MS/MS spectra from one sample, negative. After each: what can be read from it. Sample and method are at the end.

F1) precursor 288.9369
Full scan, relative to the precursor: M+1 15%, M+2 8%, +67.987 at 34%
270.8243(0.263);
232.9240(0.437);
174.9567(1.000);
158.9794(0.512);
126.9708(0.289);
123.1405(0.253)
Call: Reads as inorganic or metal-containing ion. Estimated probability 0.65. RT = 137 s Energy setting: 30.

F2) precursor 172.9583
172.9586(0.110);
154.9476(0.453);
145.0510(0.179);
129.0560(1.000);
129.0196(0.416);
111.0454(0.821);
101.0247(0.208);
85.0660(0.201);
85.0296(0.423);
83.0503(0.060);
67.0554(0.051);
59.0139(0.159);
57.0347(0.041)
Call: Neutral losses: H2O to 154.9476. No confident formula. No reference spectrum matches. The spectrum may be mixed. RT = 140 s Energy setting: 30.

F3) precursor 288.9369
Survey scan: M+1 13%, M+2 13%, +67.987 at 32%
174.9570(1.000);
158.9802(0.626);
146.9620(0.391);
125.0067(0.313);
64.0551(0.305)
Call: Reads as inorganic or metal-containing ion. Estimated probability 0.65. RT = 141 s Energy setting: 30.

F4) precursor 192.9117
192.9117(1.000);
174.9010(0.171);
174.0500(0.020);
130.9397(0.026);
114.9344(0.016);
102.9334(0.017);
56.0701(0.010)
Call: Reads as inorganic or metal-containing ion. Estimated probability 0.80. RT = 138 s Energy setting: 30.

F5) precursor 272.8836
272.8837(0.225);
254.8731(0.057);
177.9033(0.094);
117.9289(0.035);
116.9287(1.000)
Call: Reads as inorganic or metal-containing ion. Estimated probability 0.80. RT = 139 s Energy setting: 30.

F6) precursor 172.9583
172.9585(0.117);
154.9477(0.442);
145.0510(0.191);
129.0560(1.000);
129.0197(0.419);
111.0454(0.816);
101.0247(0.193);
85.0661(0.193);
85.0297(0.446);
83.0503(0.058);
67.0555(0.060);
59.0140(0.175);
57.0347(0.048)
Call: Neutral losses: H2O to 154.9477. No confident formula. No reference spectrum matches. The spectrum may be mixed. RT = 136 s Energy setting: 30.

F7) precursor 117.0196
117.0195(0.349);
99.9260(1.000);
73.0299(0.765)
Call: [M-H]- of C4H6O4, probably Succinic acid, O=C(O)CCC(=O)O. The spectrum may be mixed. RT = 136 s Energy setting: 30.

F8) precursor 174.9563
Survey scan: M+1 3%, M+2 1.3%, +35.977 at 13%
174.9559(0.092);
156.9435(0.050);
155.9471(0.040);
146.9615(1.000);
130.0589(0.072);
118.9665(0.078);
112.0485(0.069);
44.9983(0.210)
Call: Reads as inorganic or metal-containing ion. This scan alone may not settle the call. Estimated probability 0.78. RT = 137 s Energy setting: 30.

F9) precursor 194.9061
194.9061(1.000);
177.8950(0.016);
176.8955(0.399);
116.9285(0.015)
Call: Reads as inorganic or metal-containing ion. Estimated probability 0.80. RT = 138 s Energy setting: 30.

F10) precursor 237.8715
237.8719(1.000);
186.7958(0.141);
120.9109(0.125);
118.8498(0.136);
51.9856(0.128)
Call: Reads as inorganic or metal-containing ion. Estimated probability 0.65. RT = 138 s Energy setting: 30.

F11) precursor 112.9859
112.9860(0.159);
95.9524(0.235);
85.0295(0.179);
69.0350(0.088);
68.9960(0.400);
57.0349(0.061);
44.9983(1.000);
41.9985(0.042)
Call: The ion is C2F3O2-. Much of the strong signal is not assigned to this ion. RT = 139 s Energy setting: 30.

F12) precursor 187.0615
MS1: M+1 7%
187.0618(0.894) <C8H11O5- (precursor)>;
143.0723(0.802) <C7H11O3- loss of CO2>;
125.0980(1.000);
125.0612(0.973) <C7H9O2- loss of CH2O3>
Call: Likely formula C8H12O5 ([M-H]-, ion C8H11O5-). Estimated probability 0.98. RT = 137 s Energy setting: 30.

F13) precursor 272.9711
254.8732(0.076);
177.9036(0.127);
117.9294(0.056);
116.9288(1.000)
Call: Reads as inorganic or metal-containing ion. Estimated probability 0.80. The spectrum may be mixed. RT = 139 s Energy setting: 30.

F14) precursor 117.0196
117.0198(0.514) <C4H5O4- (precursor)>;
99.9262(0.824);
73.0297(1.000) <C3H5O2- loss of CO2>
Call: [M-H]- of C4H6O4, probably Succinic acid, O=C(O)CCC(=O)O. Estimated probability 0.75. The spectrum may be mixed. RT = 141 s Energy setting: 30.
Structure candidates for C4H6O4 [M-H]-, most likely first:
  Succinic acid, O=C(O)CCC(=O)O 75%
  not listed 25%

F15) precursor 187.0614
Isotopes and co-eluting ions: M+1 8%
187.0618(0.654) <C8H11O5- (precursor)>;
143.0727(0.538) <C7H11O3- loss of CO2>;
125.0978(0.745);
125.0614(1.000) <C7H9O2- loss of CH2O3>;
71.0662(0.484)
Call: Likely formula C8H12O5 ([M-H]-, ion C8H11O5-). Estimated probability 0.73. RT = 141 s Energy setting: 30.
Structure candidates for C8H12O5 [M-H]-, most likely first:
  2-[(2S,5R)-5-(carboxymethyl)oxolan-2-yl]acetic acid, O=C(O)CC1CCC(CC(=O)O)O1 37%
  4-hydroxycyclohexane-1,3-dicarboxylic acid, O=C(O)C1CCC(O)C(C(=O)O)C1 9%
  not listed 54%

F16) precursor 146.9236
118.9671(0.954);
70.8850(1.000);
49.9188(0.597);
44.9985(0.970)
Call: Reads as inorganic or metal-containing ion. Estimated probability 0.65. The spectrum may be mixed. RT = 141 s Energy setting: 30.

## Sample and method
MS platform: Thermo Orbitrap Exploris 120
Sample metadata: strain: isolate B61; group: psychrophile; material: sterilized milk culture; treatment: psychrophilic isolate inoculated, 6.5 C for 10 days; method: negative ion mode; chromatography: Reversed phase; ACQUITY UPLC HSS T3 (150 x 2.1mm,1.8um)
Project: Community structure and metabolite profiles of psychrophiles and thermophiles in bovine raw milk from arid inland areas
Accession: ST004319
